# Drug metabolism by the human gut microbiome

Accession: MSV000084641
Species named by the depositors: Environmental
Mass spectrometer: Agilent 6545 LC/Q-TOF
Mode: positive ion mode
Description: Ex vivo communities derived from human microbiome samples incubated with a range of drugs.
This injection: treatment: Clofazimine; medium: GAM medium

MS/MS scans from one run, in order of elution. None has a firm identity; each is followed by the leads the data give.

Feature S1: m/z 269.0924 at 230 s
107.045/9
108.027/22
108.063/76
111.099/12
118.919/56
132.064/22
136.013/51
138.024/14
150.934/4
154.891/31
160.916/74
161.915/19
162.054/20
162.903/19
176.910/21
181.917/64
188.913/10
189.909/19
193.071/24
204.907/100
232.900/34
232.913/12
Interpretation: Composition C10H18N2NaO3S+; not identified further. Another ion of the same compound would help confirm this. Much of the strong signal is not assigned to this ion.

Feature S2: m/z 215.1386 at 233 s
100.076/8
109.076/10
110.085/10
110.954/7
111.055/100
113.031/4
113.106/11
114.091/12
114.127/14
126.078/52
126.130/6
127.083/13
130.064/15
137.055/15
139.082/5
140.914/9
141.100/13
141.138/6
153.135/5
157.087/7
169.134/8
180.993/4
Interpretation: Ion C10H19N2O3+, likely [M+H]+ of C10H18N2O3; structure open.
Peaks: 100.076: C5H10NO+; 109.076: C6H9N2+; 111.055: C5H7N2O+; 114.091: C6H12NO+; 114.127: C7H16N+; 130.064: C9H8N+; 141.138: C8H17N2+; 169.134: C9H17N2O+

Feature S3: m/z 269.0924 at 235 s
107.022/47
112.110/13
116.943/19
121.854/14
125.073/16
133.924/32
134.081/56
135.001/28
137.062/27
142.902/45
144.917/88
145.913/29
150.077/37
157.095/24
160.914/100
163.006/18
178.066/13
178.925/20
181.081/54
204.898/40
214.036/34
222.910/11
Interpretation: Composition C10H18N2NaO3S+; not identified further. Another ion of the same compound would help confirm this. Much of the strong signal is not assigned to this ion.

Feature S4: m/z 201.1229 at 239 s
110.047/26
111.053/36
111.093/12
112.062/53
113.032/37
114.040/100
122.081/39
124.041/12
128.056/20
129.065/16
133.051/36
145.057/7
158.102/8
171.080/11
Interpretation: Composition C9H17N2O3+; not identified further. A better scan would help confirm this. Much of the strong signal is not assigned to this ion.

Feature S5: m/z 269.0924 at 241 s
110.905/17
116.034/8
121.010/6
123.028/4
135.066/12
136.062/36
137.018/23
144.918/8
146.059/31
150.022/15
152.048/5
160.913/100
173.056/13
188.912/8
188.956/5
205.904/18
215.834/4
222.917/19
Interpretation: Composition C10H18N2NaO3S+; not identified further. Another ion of the same compound would help confirm this. Much of the strong signal is not assigned to this ion.

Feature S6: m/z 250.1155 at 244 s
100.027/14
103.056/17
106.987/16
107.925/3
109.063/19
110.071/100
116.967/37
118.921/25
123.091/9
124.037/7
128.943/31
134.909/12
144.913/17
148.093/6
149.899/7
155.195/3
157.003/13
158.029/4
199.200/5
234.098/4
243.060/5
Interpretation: Ion formula probably C10H17N3NaO3+. Another ion of the same compound would help confirm this. Much of the strong signal is not assigned to this ion.

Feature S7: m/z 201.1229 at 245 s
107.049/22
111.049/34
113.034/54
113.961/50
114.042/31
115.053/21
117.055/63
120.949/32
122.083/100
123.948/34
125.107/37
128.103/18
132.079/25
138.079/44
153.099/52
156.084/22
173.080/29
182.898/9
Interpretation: Ion formula probably C9H17N2O3+. A better scan would help confirm this.

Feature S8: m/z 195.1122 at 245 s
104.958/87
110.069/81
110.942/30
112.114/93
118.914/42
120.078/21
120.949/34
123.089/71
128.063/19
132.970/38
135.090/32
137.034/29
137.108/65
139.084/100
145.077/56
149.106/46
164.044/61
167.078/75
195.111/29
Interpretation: Ion formula probably C10H15N2O2+. Much of the strong signal is not assigned to this ion.

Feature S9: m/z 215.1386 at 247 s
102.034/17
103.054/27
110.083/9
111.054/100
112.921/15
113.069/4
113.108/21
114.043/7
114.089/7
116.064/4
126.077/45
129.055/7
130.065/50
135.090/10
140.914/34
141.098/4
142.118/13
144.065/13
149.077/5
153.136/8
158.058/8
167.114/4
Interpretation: Ion C10H19N2O3+, likely [M+H]+ of C10H18N2O3; structure open.
Peaks: 102.034: C7H4N+; 103.054: C8H7+; 111.054: C5H7N2O+; 129.055: C6H9O3+; 130.065: C9H8N+; 135.090: C8H11N2+; 144.065: C6H10NO3+

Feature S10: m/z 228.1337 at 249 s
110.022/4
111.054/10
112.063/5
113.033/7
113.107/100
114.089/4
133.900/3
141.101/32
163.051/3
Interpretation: Ion C10H18N3O3+, likely [M+H]+ of C10H17N3O3; structure open.
Peaks: 113.107: C6H13N2+; 141.101: C7H13N2O+
Structure candidates for C10H17N3O3 [M+H]+, most likely first: CC(C)CC1NC(=O)C(CC(N)=O)NC1=O: 0.10; Cordycedipeptide A, CCC(C)C1NC(=O)C(CC(N)=O)NC1=O: 0.08; something else: 0.82

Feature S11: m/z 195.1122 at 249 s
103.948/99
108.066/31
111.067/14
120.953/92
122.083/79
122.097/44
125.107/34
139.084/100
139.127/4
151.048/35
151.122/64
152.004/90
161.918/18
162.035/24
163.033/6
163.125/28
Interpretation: Ion formula probably C10H15N2O2+. A better scan would help confirm this. Much of the strong signal is not assigned to this ion.

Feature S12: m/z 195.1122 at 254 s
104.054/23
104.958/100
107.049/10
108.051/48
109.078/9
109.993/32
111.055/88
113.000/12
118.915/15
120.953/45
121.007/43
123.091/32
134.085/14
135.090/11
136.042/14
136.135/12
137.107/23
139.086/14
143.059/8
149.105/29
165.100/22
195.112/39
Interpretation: Ion formula probably C10H15N2O2+. Much of the strong signal is not assigned to this ion.

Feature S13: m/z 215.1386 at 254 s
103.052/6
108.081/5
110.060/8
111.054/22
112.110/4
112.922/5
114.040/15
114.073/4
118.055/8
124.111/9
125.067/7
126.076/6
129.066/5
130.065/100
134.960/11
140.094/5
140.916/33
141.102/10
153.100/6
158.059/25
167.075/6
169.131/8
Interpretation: Ion formula probably C10H19N2O3+.
Peaks: 108.081: C7H10N+; 110.060: C6H8NO+; 111.054: C5H7N2O+; 124.111: C8H14N+; 129.066: C5H9N2O2+; 130.065: C9H8N+; 141.102: C7H13N2O+

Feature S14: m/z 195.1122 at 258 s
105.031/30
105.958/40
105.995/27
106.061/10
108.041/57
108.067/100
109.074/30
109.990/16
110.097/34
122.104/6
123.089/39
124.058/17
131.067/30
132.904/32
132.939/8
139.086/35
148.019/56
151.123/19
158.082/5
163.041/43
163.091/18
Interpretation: Ion C10H15N2O2+, likely [M+H]+ of C10H14N2O2; structure open. Much of the strong signal is not assigned to this ion.

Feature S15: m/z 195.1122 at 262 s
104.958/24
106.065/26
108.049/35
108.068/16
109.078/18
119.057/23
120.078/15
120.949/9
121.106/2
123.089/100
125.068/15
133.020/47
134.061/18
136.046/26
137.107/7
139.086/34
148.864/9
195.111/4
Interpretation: Ion formula probably C10H15N2O2+. Much of the strong signal is not assigned to this ion.
